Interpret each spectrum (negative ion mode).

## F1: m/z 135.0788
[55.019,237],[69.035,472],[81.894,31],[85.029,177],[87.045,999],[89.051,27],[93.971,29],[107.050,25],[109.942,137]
By mass alone: 87.045 C4H7O2-, 69.035 C4H5O-, 55.019 C3H3O-. The spectrum may be mixed. It comes off at 269 s. Energy setting: 40.

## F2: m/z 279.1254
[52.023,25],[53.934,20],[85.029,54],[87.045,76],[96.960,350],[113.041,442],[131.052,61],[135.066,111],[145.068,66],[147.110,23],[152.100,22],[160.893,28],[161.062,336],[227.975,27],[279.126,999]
By mass alone: 135.066 C5H11O4-, 87.045 C4H7O2-, 85.029 C4H5O2-. It comes off at 268 s. Energy setting: 40.

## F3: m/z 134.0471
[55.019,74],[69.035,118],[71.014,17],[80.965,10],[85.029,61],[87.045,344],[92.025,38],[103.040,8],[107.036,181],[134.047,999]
Composition C5H4N5-; not identified further. It comes off at 272 s. Energy setting: 40.

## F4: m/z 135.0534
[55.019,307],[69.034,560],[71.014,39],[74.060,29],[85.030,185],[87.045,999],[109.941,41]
By mass alone: 87.045 C4H7O2-, 69.034 C4H5O-, 55.019 C3H3O-. The spectrum may be mixed. It comes off at 271 s. Energy setting: 40.

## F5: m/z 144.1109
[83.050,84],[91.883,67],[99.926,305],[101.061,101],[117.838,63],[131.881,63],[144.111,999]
Tentative composition C8H15O2-. What was isolated is the M+1 isotope of that ion. It comes off at 272 s. Energy setting: 40.

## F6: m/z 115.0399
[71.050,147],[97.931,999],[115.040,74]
Composition C5H7O3-; not identified further. The spectrum may be mixed. It comes off at 272 s. Energy setting: 40.

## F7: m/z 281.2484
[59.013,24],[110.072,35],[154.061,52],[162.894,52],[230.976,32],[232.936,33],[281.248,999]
Tentative composition C18H33O2-. It comes off at 270 s. Energy setting: 40.

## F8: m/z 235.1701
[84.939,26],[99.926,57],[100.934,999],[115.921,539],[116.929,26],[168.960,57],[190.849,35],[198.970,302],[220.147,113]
Likely formula C15H24O2 ([M-H]-, ion C15H23O2-). Much of the strong signal is not assigned to this ion. The spectrum may be mixed. It comes off at 270 s. Energy setting: 40.

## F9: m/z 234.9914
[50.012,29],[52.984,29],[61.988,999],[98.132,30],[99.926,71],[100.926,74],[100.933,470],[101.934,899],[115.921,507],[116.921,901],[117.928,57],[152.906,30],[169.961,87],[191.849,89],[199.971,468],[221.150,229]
Likely inorganic or metal-containing ion. Estimated probability 0.65. It comes off at 269 s. Energy setting: 40.

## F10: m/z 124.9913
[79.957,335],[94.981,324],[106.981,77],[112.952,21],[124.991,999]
[M-H]- of C2H6O4S, probably Isethionic acid, O=S(=O)(O)CCO. Class: Organic sulfonic acids and derivatives. Estimated probability 0.88. It comes off at 269 s. Energy setting: 40.
Ranked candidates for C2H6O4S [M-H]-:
  Isethionic acid, O=S(=O)(O)CCO: 88%
  none of these: 12%
Annotated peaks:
  m/z 94.981 CH3O3S- loss of CH2O
  m/z 106.981 C2H3O3S- loss of H2O
  m/z 124.991 precursor

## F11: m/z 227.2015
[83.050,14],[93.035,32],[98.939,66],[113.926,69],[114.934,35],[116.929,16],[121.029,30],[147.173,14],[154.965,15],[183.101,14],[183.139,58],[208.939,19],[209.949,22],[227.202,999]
Likely formula C14H28O2 ([M-H]-, ion C14H27O2-). It comes off at 270 s. Energy setting: 40.

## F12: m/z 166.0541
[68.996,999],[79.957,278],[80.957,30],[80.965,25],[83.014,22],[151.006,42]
Tentative composition C5H12NO3S-. A better scan would help confirm this. Much of the strong signal is not assigned to this ion. It comes off at 271 s. Energy setting: 40.

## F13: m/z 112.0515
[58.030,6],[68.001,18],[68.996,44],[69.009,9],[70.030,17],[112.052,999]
Composition C4H6N3O-; not identified further. Estimated probability 0.99. It comes off at 270 s. Energy setting: 40.
Annotated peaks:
  m/z 58.030 C2H4NO- loss of C2H2N2
  m/z 68.001 C2N2O-•
  m/z 69.009 C2HN2O- loss of C2H5N
  m/z 70.030 C3H4NO- loss of CH2N2
  m/z 112.052 precursor

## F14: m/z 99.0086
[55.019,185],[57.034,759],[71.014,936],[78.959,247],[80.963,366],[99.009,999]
Likely formula C4H4O3 ([M-H]-, ion C4H3O3-). The spectrum may be mixed. It comes off at 268 s. Energy setting: 40.

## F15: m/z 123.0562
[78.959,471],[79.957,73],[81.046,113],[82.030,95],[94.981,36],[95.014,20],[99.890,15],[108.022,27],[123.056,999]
Likely formula C6H8N2O ([M-H]-, ion C6H7N2O-). The spectrum may be mixed. It comes off at 271 s. Energy setting: 40.

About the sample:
MS platform: Thermo Q Exactive HF-X Orbitrap
Run type: pooled QC
Method: data-dependent MS/MS, negative mode
Run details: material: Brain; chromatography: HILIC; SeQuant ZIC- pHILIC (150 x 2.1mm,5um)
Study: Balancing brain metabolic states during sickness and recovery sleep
